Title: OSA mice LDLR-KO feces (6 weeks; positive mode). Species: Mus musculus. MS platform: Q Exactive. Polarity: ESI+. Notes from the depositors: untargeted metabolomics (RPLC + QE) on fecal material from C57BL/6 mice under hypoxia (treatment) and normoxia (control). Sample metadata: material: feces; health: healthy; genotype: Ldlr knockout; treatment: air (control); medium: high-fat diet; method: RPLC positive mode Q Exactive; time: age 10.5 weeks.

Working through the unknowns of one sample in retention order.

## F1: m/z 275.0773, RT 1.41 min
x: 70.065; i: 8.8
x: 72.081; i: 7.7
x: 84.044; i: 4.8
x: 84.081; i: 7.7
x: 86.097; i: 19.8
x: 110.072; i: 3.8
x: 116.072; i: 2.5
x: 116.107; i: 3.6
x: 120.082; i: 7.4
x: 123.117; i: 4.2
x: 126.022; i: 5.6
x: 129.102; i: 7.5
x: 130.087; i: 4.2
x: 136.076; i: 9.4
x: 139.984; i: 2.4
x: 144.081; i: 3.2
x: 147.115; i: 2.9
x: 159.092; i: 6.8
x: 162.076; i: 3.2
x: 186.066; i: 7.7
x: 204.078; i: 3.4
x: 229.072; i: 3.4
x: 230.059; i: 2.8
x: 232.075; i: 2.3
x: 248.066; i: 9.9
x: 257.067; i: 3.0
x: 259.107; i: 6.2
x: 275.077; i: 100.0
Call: Neutral losses: H2O to 257.067, HCN to 248.066, CH2O2 to 229.072. Low-mass fragments fit 144.081 C10H10N+, 123.117 C9H15+, 86.097 C5H12N+, 84.081 C5H10N+, 84.044 C4H6NO+, 72.081 C4H10N+, 70.065 C4H8N+. Commonly read as 86.097 (leucine or isoleucine immonium), 84.081 (lysine or pipecolate immonium), 84.044 (glutamate or glutamine fragment), though other structures fit.

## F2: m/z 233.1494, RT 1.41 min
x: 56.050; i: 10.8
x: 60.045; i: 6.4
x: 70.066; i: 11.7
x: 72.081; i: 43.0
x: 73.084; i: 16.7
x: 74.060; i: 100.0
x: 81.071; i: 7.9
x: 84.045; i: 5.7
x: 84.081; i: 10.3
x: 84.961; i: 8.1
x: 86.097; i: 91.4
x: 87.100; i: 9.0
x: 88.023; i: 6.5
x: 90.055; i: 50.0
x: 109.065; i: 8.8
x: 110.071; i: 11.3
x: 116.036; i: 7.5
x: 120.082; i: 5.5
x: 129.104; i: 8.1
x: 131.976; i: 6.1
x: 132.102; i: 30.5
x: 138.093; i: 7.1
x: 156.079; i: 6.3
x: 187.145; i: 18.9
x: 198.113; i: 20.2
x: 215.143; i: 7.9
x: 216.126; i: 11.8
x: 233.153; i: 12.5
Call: Likely Thr-Ile, CCC(C)C(NC(=O)C(N)C(C)O)C(=O)O or a close isomer (C10H20N2O4, [M+H]+). Likely class: Carboxylic acids and derivatives. Confidence 0.78.
Assigned peaks: m/z 56.050 C3H6N+ (C7H15NO4 lost); m/z 60.045 C2H6NO+ (C8H15NO3 lost); m/z 70.066 C4H8N+ (C6H13NO4 lost); m/z 72.081 C4H10N+ (C6H11NO4 lost); m/z 74.060 C3H8NO+ (C7H13NO3 lost); m/z 81.071 C6H9+ (C4H12N2O4 lost); m/z 84.045 C4H6NO+ (C6H15NO3 lost); m/z 84.081 C5H10N+ (C5H11NO4 lost); m/z 86.097 C5H12N+ (C5H9NO4 lost); m/z 90.055 C3H8NO2+ (C7H13NO2 lost); m/z 109.065 C7H9O+ (C3H12N2O3 lost); m/z 132.102 C6H14NO2+ (C4H7NO2 lost); m/z 187.145 C9H19N2O2+ (CH2O2 lost); m/z 198.113 C10H16NO3+ (H2O + NH3 lost)
Possible structures for C10H20N2O4 [M+H]+ (probability): Threonylleucine, CC(C)CC(NC(=O)C(N)C(C)O)C(=O)O, p=0.12; Thr-Ile, CCC(C)C(NC(=O)C(N)C(C)O)C(=O)O, p=0.08; none of these, p=0.80

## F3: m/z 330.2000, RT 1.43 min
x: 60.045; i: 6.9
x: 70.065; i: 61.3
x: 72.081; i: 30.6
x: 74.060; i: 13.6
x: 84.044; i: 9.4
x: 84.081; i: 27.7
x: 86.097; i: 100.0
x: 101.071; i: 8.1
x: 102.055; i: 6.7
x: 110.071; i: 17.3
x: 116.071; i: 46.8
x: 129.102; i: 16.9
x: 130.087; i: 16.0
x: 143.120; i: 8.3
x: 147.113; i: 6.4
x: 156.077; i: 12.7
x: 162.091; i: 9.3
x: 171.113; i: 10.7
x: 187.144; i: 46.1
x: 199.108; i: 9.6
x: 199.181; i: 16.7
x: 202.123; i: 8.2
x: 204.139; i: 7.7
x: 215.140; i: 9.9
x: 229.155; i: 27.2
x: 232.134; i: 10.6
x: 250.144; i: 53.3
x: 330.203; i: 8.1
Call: Likely formula C15H27N3O5 ([M+H]+, ion C15H28N3O5+). A better scan would help confirm this. Confidence 0.72.
Assigned peaks: m/z 60.045 C2H6NO+; m/z 70.065 C4H8N+; m/z 72.081 C4H10N+; m/z 74.060 C3H8NO+; m/z 84.044 C4H6NO+; m/z 84.081 C5H10N+; m/z 86.097 C5H12N+; m/z 101.071 C4H9N2O+; m/z 102.055 C4H8NO2+; m/z 110.071 C5H8N3+; m/z 116.071 C5H10NO2+; m/z 129.102 C6H13N2O+; m/z 130.087 C6H12NO2+; m/z 147.113 C6H15N2O2+ (C9H13NO3 lost); m/z 156.077 C6H10N3O2+ (C9H18O3 lost); m/z 162.091 C10H12NO+ (C5H16N2O4 lost); m/z 171.113 C8H15N2O2+ (C7H13NO3 lost); m/z 187.144 C9H19N2O2+ (C6H9NO3 lost); m/z 199.108 C9H15N2O3+ (C6H13NO2 lost); m/z 199.181 C11H23N2O+ (C4H5NO4 lost); m/z 202.123 C13H16NO+ (C2H12N2O4 lost); m/z 204.139 C13H18NO+ (C2H10N2O4 lost); m/z 215.140 C10H19N2O3+ (C5H9NO2 lost); m/z 229.155 C11H21N2O3+ (C4H7NO2 lost); m/z 232.134 C14H18NO2+ (CH10N2O3 lost); m/z 250.144 C14H20NO3+ (CH8N2O2 lost); m/z 330.203 C15H28N3O5+ (precursor)

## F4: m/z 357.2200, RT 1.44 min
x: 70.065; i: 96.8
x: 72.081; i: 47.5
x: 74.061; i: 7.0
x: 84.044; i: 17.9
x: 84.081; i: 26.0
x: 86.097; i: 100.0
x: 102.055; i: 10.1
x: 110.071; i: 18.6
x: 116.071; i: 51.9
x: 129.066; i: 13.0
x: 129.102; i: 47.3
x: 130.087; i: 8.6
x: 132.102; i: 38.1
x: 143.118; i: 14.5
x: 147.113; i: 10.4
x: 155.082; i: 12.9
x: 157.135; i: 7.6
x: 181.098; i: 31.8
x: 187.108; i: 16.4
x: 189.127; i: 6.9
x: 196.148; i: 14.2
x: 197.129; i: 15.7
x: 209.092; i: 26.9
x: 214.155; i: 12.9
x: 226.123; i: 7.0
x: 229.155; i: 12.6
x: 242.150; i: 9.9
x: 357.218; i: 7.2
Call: Ranked ion formulas (unconfirmed): C18H33N2O3S+ (92% of fragment height). The first would be C18H32N2O3S as [M+H]+. Assuming C18H33N2O3S+: main product ions: 229.155 C11H21N2O3+, 209.092 C10H13N2O3+, 197.129 C10H17N2O2+, 189.127 C13H17O+, 187.108 C8H15N2O3+, 181.098 C9H13N2O2+, 155.082 C7H11N2O2+, 147.113 C6H15N2O2+, 143.118 C7H15N2O+, 132.102 C6H14NO2+, 130.087 C6H12NO2+, 129.102 C6H13N2O+, 129.066 C5H9N2O2+, 116.071 C5H10NO2+, 102.055 C4H8NO2+, 86.097 C5H12N+, 84.081 C5H10N+, 84.044 C4H6NO+, 74.061 C3H8NO+, 72.081 C4H10N+, 70.065 C4H8N+.

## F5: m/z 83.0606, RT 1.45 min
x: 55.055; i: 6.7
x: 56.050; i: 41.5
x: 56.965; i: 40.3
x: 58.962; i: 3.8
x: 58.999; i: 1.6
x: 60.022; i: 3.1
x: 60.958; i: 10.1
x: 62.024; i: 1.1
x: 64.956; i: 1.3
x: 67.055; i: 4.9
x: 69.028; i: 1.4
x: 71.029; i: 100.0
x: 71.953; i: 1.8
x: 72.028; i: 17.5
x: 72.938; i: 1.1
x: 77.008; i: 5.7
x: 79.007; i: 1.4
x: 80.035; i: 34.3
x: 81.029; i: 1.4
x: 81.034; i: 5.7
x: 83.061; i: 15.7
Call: Best ion formula, uncertain: C4H7N2+. May be an in-source fragment. Much of the strong signal is not assigned to this ion.

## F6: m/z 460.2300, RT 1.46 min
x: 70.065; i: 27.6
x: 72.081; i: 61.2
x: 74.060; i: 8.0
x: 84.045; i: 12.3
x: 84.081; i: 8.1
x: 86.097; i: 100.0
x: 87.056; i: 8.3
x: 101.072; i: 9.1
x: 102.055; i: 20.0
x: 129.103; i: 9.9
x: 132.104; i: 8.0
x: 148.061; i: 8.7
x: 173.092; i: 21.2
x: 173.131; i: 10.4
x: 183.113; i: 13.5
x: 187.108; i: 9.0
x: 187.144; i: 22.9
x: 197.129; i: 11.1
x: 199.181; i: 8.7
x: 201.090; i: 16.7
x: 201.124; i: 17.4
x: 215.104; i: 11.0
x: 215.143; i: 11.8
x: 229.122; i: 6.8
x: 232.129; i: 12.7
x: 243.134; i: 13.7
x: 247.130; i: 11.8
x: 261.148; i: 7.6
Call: Low-mass fragments fit 102.055 C4H8NO2+, 87.056 C3H7N2O+, 86.097 C5H12N+, 84.081 C5H10N+, 84.045 C4H6NO+, 74.060 C3H8NO+, 72.081 C4H10N+, 70.065 C4H8N+. Commonly read as 86.097 (leucine or isoleucine immonium), 70.065 (proline immonium), though other structures fit.

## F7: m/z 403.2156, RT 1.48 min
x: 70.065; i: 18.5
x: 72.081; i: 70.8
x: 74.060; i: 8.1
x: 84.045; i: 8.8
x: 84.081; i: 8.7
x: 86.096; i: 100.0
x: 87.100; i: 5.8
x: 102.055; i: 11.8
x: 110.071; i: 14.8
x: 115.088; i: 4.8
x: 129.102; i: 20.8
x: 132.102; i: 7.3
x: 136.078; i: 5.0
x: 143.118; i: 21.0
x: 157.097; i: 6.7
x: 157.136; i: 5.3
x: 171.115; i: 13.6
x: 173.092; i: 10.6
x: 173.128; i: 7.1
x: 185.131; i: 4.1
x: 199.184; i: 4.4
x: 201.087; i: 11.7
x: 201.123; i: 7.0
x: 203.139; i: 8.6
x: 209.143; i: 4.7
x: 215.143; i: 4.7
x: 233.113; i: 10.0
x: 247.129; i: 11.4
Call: Best ion formula, uncertain: C17H31N4O7+. Confidence 0.53.
Assigned peaks: m/z 70.065 C4H8N+; m/z 72.081 C4H10N+; m/z 74.060 C3H8NO+; m/z 84.045 C4H6NO+; m/z 84.081 C5H10N+; m/z 86.096 C5H12N+; m/z 102.055 C4H8NO2+; m/z 110.071 C5H8N3+; m/z 129.102 C6H13N2O+; m/z 132.102 C6H14NO2+; m/z 143.118 C7H15N2O+; m/z 157.097 C7H13N2O2+; m/z 173.092 C7H13N2O3+; m/z 173.128 C8H17N2O2+; m/z 201.087 C8H13N2O4+; m/z 201.123 C9H17N2O3+; m/z 203.139 C9H19N2O3+; m/z 215.143 C15H19O+ (C2H12N4O6 lost); m/z 233.113 C9H17N2O5+ (C8H14N2O2 lost); m/z 247.129 C10H19N2O5+ (C7H12N2O2 lost)

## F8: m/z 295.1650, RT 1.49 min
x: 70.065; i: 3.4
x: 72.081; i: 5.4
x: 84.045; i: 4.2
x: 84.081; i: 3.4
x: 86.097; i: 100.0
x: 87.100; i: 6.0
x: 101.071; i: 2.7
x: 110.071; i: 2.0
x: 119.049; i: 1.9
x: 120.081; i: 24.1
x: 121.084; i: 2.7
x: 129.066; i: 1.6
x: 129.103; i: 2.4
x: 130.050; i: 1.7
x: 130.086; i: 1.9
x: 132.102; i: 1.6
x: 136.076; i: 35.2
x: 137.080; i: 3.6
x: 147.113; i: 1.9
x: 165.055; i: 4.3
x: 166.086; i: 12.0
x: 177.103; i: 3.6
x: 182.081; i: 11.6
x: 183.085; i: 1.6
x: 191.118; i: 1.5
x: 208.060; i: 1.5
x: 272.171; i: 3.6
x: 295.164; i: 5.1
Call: Likely H-Leu-Tyr-OH, CC(C)CC(N)C(=O)NC(Cc1ccc(O)cc1)C(=O)O or a close isomer (C15H22N2O4, [M+H]+). Likely class: Carboxylic acids and derivatives. Confidence 0.83.
Assigned peaks: m/z 72.081 C4H10N+; m/z 84.045 C4H6NO+; m/z 86.097 C5H12N+; m/z 120.081 C8H10N+ (C7H13NO4 lost); m/z 136.076 C8H10NO+ (C7H13NO3 lost); m/z 165.055 C9H9O3+ (C6H14N2O lost); m/z 166.086 C9H12NO2+ (C6H11NO2 lost); m/z 182.081 C9H12NO3+ (C6H11NO lost); m/z 295.164 C15H23N2O4+ (precursor)
Possible structures for C15H22N2O4 [M+H]+ (probability): Ile-Tyr, CCC(C)C(N)C(=O)NC(Cc1ccc(O)cc1)C(=O)O, p=0.27; H-Leu-Tyr-OH, CC(C)CC(N)C(=O)NC(Cc1ccc(O)cc1)C(=O)O, p=0.11; none of these, p=0.62

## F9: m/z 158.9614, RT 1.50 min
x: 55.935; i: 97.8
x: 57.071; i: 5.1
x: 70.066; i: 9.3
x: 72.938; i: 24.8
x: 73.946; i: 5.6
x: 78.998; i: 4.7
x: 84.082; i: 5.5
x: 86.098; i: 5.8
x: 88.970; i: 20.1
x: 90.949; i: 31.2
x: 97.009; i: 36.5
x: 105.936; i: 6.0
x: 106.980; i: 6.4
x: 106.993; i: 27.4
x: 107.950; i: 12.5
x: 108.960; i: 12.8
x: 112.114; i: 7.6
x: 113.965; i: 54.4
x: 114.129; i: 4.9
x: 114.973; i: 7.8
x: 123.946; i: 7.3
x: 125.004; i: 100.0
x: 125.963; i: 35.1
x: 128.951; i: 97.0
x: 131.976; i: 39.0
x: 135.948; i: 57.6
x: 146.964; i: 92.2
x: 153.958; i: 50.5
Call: Reads as inorganic or metal-containing ion. Confidence 0.80.

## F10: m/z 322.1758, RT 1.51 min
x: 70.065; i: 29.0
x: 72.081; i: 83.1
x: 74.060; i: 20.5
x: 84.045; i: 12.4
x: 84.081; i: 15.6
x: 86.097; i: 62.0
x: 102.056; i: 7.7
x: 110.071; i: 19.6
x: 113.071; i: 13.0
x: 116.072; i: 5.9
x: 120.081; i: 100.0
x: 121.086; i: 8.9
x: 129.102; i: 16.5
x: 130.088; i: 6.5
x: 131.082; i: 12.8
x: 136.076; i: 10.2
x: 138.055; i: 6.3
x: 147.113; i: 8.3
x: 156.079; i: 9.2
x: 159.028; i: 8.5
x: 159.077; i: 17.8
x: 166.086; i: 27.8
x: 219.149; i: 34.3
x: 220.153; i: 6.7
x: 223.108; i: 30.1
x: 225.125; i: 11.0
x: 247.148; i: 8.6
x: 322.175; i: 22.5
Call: Best ion formula, uncertain: C16H24N3O4+. Confidence 0.72.
Assigned peaks: m/z 70.065 C4H8N+; m/z 72.081 C4H10N+; m/z 74.060 C3H8NO+; m/z 84.045 C4H6NO+; m/z 84.081 C5H10N+; m/z 86.097 C5H12N+; m/z 102.056 C4H8NO2+; m/z 110.071 C5H8N3+; m/z 113.071 C5H9N2O+; m/z 120.081 C8H10N+; m/z 129.102 C6H13N2O+ (C10H11NO3 lost); m/z 131.082 C5H11N2O2+ (C11H13NO2 lost); m/z 136.076 C8H10NO+ (C8H14N2O3 lost); m/z 138.055 C7H8NO2+ (C9H16N2O2 lost); m/z 147.113 C6H15N2O2+ (C10H9NO2 lost); m/z 159.077 C6H11N2O3+ (C10H13NO lost); m/z 166.086 C9H12NO2+ (C7H12N2O2 lost); m/z 219.149 C13H19N2O+ (C3H5NO3 lost); m/z 223.108 C11H15N2O3+ (C5H9NO lost); m/z 225.125 C11H17N2O3+ (C5H7NO lost); m/z 322.175 C16H24N3O4+ (precursor)
Possible structures for C16H23N3O4 [M+H]+ (probability): Phe-Val-Gly, CC(C)C(NC(=O)C(N)Cc1ccccc1)C(=O)NCC(=O)O, p=0.15; none of these, p=0.85

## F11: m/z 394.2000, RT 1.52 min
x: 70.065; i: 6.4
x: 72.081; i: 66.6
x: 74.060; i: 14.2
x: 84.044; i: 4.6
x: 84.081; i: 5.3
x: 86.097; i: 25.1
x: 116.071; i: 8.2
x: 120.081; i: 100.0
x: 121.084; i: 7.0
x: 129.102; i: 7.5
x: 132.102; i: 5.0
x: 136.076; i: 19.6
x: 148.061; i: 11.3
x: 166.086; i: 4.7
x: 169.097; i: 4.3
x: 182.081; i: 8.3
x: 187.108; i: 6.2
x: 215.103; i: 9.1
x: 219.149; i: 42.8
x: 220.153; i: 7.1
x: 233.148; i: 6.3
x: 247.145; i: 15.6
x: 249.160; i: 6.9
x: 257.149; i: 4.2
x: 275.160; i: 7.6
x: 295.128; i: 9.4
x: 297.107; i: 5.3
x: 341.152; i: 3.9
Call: Tentatively Val-Phe-Glu, CC(C)C(N)C(=O)NC(Cc1ccccc1)C(=O)NC(CCC(=O)O)C(=O)O or a related isomer (C19H27N3O6, [M+H]+). Confidence 0.54.
Assigned peaks: m/z 70.065 C4H8N+; m/z 72.081 C4H10N+; m/z 74.060 C3H8NO+; m/z 84.044 C4H6NO+; m/z 84.081 C5H10N+; m/z 86.097 C5H12N+; m/z 116.071 C5H10NO2+; m/z 120.081 C8H10N+; m/z 129.102 C6H13N2O+; m/z 132.102 C6H14NO2+; m/z 136.076 C8H10NO+; m/z 148.061 C5H10NO4+; m/z 166.086 C9H12NO2+; m/z 169.097 C8H13N2O2+; m/z 182.081 C9H12NO3+; m/z 187.108 C8H15N2O3+; m/z 215.103 C9H15N2O4+ (C10H13NO2 lost); m/z 219.149 C13H19N2O+ (C6H9NO5 lost); m/z 233.148 C10H21N2O4+ (C9H7NO2 lost); m/z 247.145 C14H19N2O2+ (C5H9NO4 lost); m/z 249.160 C14H21N2O2+ (C5H7NO4 lost); m/z 257.149 C12H21N2O4+ (C7H7NO2 lost); m/z 275.160 C12H23N2O5+ (C7H5NO lost); m/z 295.128 C14H19N2O5+ (C5H9NO lost); m/z 297.107 C13H17N2O6+ (C6H11N lost)
Possible structures for C19H27N3O6 [M+H]+ (probability): Val-Phe-Glu, CC(C)C(N)C(=O)NC(Cc1ccccc1)C(=O)NC(CCC(=O)O)C(=O)O, p=0.54; none of these, p=0.46

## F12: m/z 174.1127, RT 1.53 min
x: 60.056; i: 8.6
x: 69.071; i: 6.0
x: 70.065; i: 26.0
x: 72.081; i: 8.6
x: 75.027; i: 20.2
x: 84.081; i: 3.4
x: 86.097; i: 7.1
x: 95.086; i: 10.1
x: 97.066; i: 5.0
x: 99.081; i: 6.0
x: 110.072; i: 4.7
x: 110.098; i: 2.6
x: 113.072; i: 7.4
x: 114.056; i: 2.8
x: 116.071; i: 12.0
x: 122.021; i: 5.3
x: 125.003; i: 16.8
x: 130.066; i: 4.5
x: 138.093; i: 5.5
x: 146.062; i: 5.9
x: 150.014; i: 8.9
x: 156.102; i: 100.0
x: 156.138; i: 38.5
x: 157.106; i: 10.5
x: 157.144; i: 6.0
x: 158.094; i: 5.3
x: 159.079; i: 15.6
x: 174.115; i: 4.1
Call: Likely formula C8H15NO3 ([M+H]+, ion C8H16NO3+). Confidence 0.85.
Assigned peaks: m/z 69.071 C5H9+ (C3H7NO3 lost); m/z 70.065 C4H8N+ (C4H8O3 lost); m/z 72.081 C4H10N+ (C4H6O3 lost); m/z 86.097 C5H12N+ (C3H4O3 lost); m/z 95.086 C7H11+ (CH5NO3 lost); m/z 97.066 C6H9O+ (C2H7NO2 lost); m/z 99.081 C6H11O+ (C2H5NO2 lost); m/z 116.071 C5H10NO2+ (C3H6O lost); m/z 156.102 C8H14NO2+ (H2O lost)

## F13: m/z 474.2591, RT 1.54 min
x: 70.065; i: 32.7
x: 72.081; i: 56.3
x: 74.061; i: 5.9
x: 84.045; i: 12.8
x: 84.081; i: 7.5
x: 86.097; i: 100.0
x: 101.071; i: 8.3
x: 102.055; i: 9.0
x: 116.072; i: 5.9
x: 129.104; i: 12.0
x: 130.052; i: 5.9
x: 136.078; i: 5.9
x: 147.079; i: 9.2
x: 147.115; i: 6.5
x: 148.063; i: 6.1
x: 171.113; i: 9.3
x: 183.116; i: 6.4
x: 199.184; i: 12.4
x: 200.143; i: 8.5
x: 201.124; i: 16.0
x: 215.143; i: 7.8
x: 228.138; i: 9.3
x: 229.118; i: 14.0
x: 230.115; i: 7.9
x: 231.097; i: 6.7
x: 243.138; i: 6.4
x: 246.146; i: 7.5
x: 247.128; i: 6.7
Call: Best ion formula, uncertain: C20H36N5O8+. A better scan would help confirm this. Confidence 0.67.
Assigned peaks: m/z 70.065 C4H8N+; m/z 72.081 C4H10N+; m/z 74.061 C3H8NO+; m/z 84.045 C4H6NO+; m/z 84.081 C5H10N+; m/z 86.097 C5H12N+; m/z 101.071 C4H9N2O+; m/z 102.055 C4H8NO2+; m/z 148.063 C6H6N5+; m/z 171.113 C8H15N2O2+; m/z 183.116 C14H15+; m/z 200.143 C14H18N+; m/z 201.124 C9H17N2O3+; m/z 215.143 C15H19O+; m/z 228.138 C15H18NO+; m/z 229.118 C10H17N2O4+; m/z 230.115 C9H16N3O4+; m/z 231.097 C9H15N2O5+; m/z 243.138 C16H19O2+; m/z 246.146 C10H20N3O4+; m/z 247.128 C10H19N2O5+

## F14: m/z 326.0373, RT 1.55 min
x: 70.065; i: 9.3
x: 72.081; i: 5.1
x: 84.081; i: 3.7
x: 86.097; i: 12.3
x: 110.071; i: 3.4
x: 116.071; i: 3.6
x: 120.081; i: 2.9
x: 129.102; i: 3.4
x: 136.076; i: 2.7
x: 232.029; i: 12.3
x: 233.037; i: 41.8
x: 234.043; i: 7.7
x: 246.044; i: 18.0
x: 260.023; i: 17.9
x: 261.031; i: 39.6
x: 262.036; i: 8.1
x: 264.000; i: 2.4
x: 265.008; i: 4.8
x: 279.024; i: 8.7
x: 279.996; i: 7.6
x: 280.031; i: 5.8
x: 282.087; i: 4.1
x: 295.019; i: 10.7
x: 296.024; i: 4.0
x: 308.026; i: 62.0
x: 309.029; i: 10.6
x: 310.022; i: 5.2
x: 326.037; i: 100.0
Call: Likely Urothion, CSc1c(C(O)CO)sc2nc3nc(N)[nH]c(=O)c3nc12 (C11H11N5O3S2, [M+H]+). Likely class: Pteridines and derivatives. Confidence 0.77.
Assigned peaks: m/z 70.065 C4H8N+; m/z 110.071 C5H8N3+; m/z 120.081 C8H10N+; m/z 136.076 C8H10NO+ (C3H2N4O2S2 lost); m/z 232.029 C9H6N5OS+ (C2H6O2S lost); m/z 246.044 C10H8N5OS+ (CH4O2S lost); m/z 260.023 C10H6N5O2S+ (CH6OS lost); m/z 261.031 C10H7N5O2S+•; m/z 279.024 C10H9N5OS2+•; m/z 279.996 C9H6N5O2S2+ (C2H6O lost); m/z 280.031 C10H10N5OS2+ (CH2O2 lost); m/z 295.019 C10H9N5O2S2+•; m/z 308.026 C11H10N5O2S2+ (H2O lost); m/z 326.037 C11H12N5O3S2+ (precursor)
Possible structures for C11H11N5O3S2 [M+H]+ (probability): Urothion, CSc1c(C(O)CO)sc2nc3nc(N)[nH]c(=O)c3nc12, p=0.77; none of these, p=0.23

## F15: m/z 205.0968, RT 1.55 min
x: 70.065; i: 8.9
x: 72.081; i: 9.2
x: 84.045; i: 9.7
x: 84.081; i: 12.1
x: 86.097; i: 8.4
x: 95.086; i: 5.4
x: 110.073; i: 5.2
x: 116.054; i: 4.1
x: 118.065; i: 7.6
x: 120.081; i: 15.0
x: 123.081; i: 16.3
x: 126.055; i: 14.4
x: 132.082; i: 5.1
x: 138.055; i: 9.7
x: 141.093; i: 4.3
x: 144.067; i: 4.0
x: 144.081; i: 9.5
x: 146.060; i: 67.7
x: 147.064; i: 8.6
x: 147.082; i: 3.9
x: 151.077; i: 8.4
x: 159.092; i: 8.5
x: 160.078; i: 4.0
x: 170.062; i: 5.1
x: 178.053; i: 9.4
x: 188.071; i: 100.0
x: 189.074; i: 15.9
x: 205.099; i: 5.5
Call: Tentatively Tryptophan, NC(Cc1c[nH]c2ccccc12)C(=O)O (C11H12N2O2, [M+H]+). Confidence 0.51.
Assigned peaks: m/z 70.065 C4H8N+ (C7H5NO2 lost); m/z 84.045 C4H6NO+ (C7H7NO lost); m/z 84.081 C5H10N+ (C6H3NO2 lost); m/z 95.086 C7H11+ (C4H2N2O2 lost); m/z 118.065 C8H8N+ (C3H5NO2 lost); m/z 120.081 C8H10N+ (C3H3NO2 lost); m/z 123.081 C8H11O+ (C3H2N2O lost); m/z 126.055 C6H8NO2+ (C5H5N lost); m/z 138.055 C7H8NO2+ (C4H5N lost); m/z 144.081 C10H10N+ (CH3NO2 lost); m/z 146.060 C9H8NO+ (C2H5NO lost); m/z 159.092 C10H11N2+ (CH2O2 lost); m/z 188.071 C11H10NO2+ (NH3 lost); m/z 205.099 C11H13N2O2+ (precursor)
Possible structures for C11H12N2O2 [M+H]+ (probability): Tryptophan, NC(Cc1c[nH]c2ccccc12)C(=O)O, p=0.51; 2-(1H-indol-3-ylmethylamino)acetic acid, O=C(O)CNCc1c[nH]c2ccccc12, p=0.10; none of these, p=0.39

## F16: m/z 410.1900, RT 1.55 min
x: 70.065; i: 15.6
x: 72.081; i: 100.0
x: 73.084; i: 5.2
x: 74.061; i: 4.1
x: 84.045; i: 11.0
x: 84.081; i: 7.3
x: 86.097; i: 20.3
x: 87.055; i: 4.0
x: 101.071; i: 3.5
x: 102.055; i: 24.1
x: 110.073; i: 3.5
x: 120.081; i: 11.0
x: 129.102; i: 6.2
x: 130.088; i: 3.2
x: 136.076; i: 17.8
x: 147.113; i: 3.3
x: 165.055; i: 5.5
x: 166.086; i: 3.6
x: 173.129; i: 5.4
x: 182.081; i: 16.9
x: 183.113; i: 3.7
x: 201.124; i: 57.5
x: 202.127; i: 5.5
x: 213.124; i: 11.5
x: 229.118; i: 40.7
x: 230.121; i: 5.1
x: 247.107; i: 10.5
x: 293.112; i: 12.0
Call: Tentatively Glu-Val-Tyr, CC(C)C(NC(=O)C(N)CCC(=O)O)C(=O)NC(Cc1ccc(O)cc1)C(=O)O or a related isomer (C19H27N3O7, [M+H]+). Confidence 0.52.
Assigned peaks: m/z 70.065 C4H8N+; m/z 72.081 C4H10N+; m/z 74.061 C3H8NO+; m/z 84.045 C4H6NO+; m/z 84.081 C5H10N+; m/z 86.097 C5H12N+; m/z 102.055 C4H8NO2+; m/z 120.081 C8H10N+; m/z 129.102 C6H13N2O+; m/z 136.076 C8H10NO+; m/z 165.055 C9H9O3+; m/z 173.129 C8H17N2O2+; m/z 182.081 C9H12NO3+; m/z 201.124 C9H17N2O3+; m/z 213.124 C10H17N2O3+ (C9H11NO4 lost); m/z 229.118 C10H17N2O4+ (C9H11NO3 lost); m/z 247.107 C13H15N2O3+ (C6H13NO4 lost); m/z 293.112 C14H17N2O5+ (C5H11NO2 lost)
Possible structures for C19H27N3O7 [M+H]+ (probability): Val-Glu-Tyr, CC(C)C(N)C(=O)NC(CCC(=O)O)C(=O)NC(Cc1ccc(O)cc1)C(=O)O, p=0.15; Glu-Val-Tyr, CC(C)C(NC(=O)C(N)CCC(=O)O)C(=O)NC(Cc1ccc(O)cc1)C(=O)O, p=0.09; none of these, p=0.76

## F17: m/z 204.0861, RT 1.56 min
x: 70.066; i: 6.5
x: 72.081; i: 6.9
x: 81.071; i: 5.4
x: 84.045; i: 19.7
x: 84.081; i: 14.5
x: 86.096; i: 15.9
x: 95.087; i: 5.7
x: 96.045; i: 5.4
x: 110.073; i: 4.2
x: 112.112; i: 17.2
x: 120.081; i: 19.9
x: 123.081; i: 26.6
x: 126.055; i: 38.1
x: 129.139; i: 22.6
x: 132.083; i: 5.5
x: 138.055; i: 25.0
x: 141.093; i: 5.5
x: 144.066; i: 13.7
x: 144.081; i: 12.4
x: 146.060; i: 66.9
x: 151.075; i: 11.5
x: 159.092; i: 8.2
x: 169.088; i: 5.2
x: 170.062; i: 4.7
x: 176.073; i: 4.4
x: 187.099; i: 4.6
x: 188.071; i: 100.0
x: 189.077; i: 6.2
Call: Best ion formula, uncertain: C8H14NO5+. Much of the strong signal is not assigned to this ion.

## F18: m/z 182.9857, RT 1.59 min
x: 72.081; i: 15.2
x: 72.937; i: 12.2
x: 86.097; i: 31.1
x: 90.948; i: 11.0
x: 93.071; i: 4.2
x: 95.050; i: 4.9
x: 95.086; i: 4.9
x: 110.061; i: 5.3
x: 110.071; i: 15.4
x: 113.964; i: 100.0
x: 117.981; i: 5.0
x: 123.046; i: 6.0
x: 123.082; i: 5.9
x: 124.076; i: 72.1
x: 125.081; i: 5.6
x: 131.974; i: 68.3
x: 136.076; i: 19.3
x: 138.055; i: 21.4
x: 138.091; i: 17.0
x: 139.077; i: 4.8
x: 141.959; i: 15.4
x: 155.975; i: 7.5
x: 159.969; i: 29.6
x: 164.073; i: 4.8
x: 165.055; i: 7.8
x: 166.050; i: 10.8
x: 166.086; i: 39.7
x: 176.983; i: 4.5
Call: Likely iron adduct ion: FeC5H7N2O2+. Confidence 0.56.

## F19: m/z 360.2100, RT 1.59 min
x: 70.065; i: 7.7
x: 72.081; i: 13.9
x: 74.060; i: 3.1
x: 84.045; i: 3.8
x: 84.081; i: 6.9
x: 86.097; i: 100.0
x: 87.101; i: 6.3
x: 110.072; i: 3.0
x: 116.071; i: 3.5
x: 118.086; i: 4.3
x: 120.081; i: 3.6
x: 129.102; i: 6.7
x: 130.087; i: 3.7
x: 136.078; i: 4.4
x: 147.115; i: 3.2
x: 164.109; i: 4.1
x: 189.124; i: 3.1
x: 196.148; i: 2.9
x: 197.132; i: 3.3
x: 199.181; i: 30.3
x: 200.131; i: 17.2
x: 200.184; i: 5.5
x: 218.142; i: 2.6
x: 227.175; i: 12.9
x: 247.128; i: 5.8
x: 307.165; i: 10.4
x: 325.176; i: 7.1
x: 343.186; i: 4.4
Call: Tentatively Leu-Leu-Asp, CC(C)CC(N)C(=O)NC(CC(C)C)C(=O)NC(CC(=O)O)C(=O)O or a related isomer (C16H29N3O6, [M+H]+). Confidence 0.51.
Assigned peaks: m/z 70.065 C4H8N+; m/z 72.081 C4H10N+; m/z 84.081 C5H10N+; m/z 86.097 C5H12N+; m/z 118.086 C5H12NO2+; m/z 129.102 C6H13N2O+; m/z 199.181 C11H23N2O+ (C5H7NO5 lost); m/z 200.131 C13H16N2+•; m/z 227.175 C12H23N2O2+ (C4H7NO4 lost); m/z 247.128 C10H19N2O5+ (C6H11NO lost); m/z 307.165 C16H23N2O4+ (2 H2O + NH3 lost); m/z 325.176 C16H25N2O5+ (H2O + NH3 lost); m/z 343.186 C16H27N2O6+ (NH3 lost)
Possible structures for C16H29N3O6 [M+H]+ (probability): Leu-Leu-Asp, CC(C)CC(N)C(=O)NC(CC(C)C)C(=O)NC(CC(=O)O)C(=O)O, p=0.30; Leu-Ile-Asp, CCC(C)C(NC(=O)C(N)CC(C)C)C(=O)NC(CC(=O)O)C(=O)O, p=0.07; Ile-Leu-Asp, CCC(C)C(N)C(=O)NC(CC(C)C)C(=O)NC(CC(=O)O)C(=O)O, p=0.05; Ile-Ile-Asp, CCC(C)C(N)C(=O)NC(C(=O)NC(CC(=O)O)C(=O)O)C(C)CC, p=0.05; none of these, p=0.53
